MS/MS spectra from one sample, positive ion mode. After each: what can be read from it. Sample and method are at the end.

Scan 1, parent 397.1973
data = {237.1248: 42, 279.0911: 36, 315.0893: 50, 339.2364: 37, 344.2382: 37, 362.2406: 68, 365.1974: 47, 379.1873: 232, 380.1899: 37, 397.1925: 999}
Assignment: Losses from the precursor: H2O to 379.1873. No confident formula. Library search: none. Retention time: 27 s.

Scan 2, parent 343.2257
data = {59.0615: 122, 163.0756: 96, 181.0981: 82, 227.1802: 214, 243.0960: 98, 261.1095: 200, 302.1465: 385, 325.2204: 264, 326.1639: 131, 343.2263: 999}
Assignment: Ion formula probably C22H31O3+. Retention time: 29 s.

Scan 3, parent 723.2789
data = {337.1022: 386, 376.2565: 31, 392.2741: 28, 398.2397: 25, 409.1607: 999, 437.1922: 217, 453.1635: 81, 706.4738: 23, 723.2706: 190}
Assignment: No confident formula. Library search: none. Retention time: 40 s.

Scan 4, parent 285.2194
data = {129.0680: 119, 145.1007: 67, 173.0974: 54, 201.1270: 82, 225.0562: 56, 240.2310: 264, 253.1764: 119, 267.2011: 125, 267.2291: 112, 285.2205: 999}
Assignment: Small ions: 145.1007 C11H13+. No confident formula. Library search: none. Retention time: 48 s.

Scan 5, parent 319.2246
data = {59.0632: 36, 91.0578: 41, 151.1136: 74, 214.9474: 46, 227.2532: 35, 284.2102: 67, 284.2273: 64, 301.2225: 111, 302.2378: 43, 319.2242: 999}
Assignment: Ion formula probably C20H31O3+. This scan alone may not settle the call. Retention time: 49 s.

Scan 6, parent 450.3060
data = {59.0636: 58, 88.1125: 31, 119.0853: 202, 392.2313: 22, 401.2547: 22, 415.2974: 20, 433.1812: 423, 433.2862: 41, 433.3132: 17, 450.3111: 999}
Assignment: Small ions: 119.0853 C9H11+, 88.1125 C5H14N+. No confident formula. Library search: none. Retention time: 53 s.

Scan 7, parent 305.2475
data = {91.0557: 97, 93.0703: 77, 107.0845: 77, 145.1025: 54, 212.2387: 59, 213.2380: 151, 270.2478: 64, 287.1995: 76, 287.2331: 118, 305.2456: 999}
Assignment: The ion is C20H33O2+. Retention time: 55 s.

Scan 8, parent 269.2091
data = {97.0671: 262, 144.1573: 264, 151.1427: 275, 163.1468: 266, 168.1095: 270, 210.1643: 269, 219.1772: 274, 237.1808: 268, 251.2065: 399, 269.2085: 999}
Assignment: No confident formula. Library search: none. Retention time: 59 s.

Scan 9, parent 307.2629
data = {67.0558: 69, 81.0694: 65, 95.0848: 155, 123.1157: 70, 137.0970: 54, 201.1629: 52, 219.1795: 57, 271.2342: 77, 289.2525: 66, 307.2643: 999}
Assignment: The ion is C20H35O2+. Retention time: 59 s.

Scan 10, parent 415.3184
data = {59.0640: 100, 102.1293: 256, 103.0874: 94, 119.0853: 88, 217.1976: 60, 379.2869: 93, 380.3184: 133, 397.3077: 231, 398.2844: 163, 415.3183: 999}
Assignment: Losses from the precursor: H2O to 397.3077. Small ions: 119.0853 C9H11+. No confident formula. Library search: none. Retention time: 60 s.

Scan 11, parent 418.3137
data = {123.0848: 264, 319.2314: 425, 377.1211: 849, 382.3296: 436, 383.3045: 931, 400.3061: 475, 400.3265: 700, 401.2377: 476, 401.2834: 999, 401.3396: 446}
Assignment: No confident formula. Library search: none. Retention time: 75 s.

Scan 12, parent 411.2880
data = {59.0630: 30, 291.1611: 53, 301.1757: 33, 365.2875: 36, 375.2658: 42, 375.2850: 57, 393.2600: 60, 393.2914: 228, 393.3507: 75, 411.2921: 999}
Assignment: Losses from the precursor: 2 H2O to 375.2658. No confident formula. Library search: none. Retention time: 77 s.

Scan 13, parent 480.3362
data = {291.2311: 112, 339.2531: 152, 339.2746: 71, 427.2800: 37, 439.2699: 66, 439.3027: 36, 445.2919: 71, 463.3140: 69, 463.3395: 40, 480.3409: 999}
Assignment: No confident formula. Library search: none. Retention time: 77 s.

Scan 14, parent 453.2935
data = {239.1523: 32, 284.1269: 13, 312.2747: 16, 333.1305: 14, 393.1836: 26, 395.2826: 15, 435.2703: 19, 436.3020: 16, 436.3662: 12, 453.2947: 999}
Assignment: Losses from the precursor: C2H8NO4P to 312.2747. No confident formula. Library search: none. Retention time: 80 s.

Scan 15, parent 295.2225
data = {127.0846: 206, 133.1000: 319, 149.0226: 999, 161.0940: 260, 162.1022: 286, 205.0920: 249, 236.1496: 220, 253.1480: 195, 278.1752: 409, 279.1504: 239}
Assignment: Losses from the precursor: C3H9N to 236.1496. Small ions: 162.1022 C9H12N3+. No confident formula. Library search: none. Retention time: 82 s.

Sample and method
Organism or sample type: Mus musculus
Treatment: BSA (control)
Material: macrophages
Method: QTOF positive mode
Genotype: RAGE knockout
Data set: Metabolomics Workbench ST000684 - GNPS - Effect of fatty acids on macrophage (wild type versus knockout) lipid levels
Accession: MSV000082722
